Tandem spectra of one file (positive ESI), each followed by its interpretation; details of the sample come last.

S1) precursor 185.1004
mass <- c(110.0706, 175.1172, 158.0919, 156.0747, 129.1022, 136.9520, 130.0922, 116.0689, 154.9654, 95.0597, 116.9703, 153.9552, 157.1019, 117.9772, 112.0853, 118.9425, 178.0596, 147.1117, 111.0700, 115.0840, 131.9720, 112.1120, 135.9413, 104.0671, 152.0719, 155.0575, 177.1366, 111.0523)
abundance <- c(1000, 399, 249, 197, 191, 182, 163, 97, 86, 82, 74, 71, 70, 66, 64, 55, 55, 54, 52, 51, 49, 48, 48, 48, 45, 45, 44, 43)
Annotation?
By mass alone: 116.0689 C5H10NO2+. Eluted at 0.8 min.

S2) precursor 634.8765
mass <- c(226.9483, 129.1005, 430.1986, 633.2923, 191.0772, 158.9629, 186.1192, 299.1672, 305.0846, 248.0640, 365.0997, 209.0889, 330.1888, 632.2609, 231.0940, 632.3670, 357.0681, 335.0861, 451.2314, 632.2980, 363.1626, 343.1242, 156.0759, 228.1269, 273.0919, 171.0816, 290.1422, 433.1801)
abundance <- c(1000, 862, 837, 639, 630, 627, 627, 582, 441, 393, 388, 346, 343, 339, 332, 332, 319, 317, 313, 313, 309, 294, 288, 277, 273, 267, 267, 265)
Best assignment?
Reads as inorganic or metal-containing ion. A better scan would help confirm this. Eluted at 1.0 min.

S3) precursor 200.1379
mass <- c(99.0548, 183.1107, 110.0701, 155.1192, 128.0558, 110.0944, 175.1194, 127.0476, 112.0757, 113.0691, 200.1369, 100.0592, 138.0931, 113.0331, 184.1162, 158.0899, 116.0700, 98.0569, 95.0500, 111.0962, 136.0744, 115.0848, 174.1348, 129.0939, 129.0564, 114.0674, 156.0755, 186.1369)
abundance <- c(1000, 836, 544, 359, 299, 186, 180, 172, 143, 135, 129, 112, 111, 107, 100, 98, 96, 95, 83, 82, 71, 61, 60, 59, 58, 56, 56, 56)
label <- c("C4H7N2O+", "C9H15N2O2+ (loss of NH3)", "C5H8N3+ (loss of C4H10O2)", NA, NA, NA, NA, NA, "C6H10NO+ (loss of C3H8N2O)", "C5H9N2O+ (loss of C4H9NO)", "C9H18N3O2+ (precursor)", NA, NA, "C4H5N2O2+ (loss of C5H13N)", NA, NA, "C5H10NO2+ (loss of C4H8N2)", NA, NA, NA, "C8H10NO+ (loss of CH8N2O)", "C5H11N2O+ (loss of C4H7NO)", NA, NA, NA, NA, "C6H10N3O2+ (loss of C3H8)", NA)
What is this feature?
Best ion formula, uncertain: C9H18N3O2+. The call may need more than this one scan. Eluted at 1.0 min.
Possible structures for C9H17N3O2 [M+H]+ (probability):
  3-(4-aminobutyl)-6-methylpiperazine-2,5-dione, CC1NC(=O)C(CCCCN)NC1=O: 25%
  not listed: 75%

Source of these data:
Instrument: maXis
Study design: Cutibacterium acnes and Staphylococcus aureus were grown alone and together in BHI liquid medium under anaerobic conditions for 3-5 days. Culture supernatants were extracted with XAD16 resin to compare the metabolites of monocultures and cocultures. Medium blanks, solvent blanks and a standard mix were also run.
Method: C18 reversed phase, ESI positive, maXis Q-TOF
Run type: medium control
Medium: BHI liquid medium
Study: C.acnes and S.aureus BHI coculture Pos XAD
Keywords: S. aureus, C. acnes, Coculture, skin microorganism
